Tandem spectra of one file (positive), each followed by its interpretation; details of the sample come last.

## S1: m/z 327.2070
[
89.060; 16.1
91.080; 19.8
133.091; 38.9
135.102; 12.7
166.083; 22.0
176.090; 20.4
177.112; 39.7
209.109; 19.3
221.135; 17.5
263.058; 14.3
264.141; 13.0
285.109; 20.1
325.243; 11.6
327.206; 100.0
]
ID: Ion formula probably C14H31O8+. This scan alone may not settle the call. It comes off at 2.3 min.

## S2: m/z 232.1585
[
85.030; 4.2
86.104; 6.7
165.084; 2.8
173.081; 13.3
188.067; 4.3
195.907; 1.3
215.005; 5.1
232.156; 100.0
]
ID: Ion formula probably C11H22NO4+. This scan alone may not settle the call. It comes off at 0.8 min.

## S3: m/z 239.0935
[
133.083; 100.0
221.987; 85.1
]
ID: Ion formula probably C10H16NaO5+. This ion alone may not settle the call. It comes off at 2.6 min.

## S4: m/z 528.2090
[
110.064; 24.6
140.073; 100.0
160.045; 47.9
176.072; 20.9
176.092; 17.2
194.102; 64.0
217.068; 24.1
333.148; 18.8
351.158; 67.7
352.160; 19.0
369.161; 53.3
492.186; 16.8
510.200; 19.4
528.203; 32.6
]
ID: Neutral losses: H2O to 510.200, 2 H2O to 492.186. Fragments with one fitting formula: 140.073 C7H10NO2+. It comes off at 2.5 min.

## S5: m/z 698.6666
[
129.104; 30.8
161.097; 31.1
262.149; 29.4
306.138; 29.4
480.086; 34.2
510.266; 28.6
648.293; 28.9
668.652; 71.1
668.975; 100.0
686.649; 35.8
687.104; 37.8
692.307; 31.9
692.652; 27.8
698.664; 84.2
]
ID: Neutral losses: CH2O to 668.652. Fragments with one fitting formula: 129.104 C6H13N2O+. It comes off at 2.2 min.

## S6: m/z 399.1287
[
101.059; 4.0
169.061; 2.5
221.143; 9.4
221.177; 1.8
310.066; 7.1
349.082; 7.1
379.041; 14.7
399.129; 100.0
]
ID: Ion formula probably C17H20N4NaO6+. This ion alone may not settle the call. It comes off at 2.5 min.

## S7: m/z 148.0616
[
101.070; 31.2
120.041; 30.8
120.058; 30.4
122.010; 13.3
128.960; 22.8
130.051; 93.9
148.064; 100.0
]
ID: Neutral losses: H2O to 130.051. It comes off at 2.2 min.

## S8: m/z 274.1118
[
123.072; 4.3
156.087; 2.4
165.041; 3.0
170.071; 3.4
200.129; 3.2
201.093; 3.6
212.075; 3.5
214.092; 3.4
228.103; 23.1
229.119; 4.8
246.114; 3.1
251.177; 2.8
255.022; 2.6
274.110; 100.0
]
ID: Neutral losses: CO to 246.114, C2H4O2 to 214.092. It comes off at 2.6 min.

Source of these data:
Organism: Homo sapiens
Instrument: maXis
Study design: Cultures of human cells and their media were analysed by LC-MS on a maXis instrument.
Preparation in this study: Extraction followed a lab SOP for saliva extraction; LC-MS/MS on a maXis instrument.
Method: maXis
Material: cell culture
Title: Human cell cultures
MassIVE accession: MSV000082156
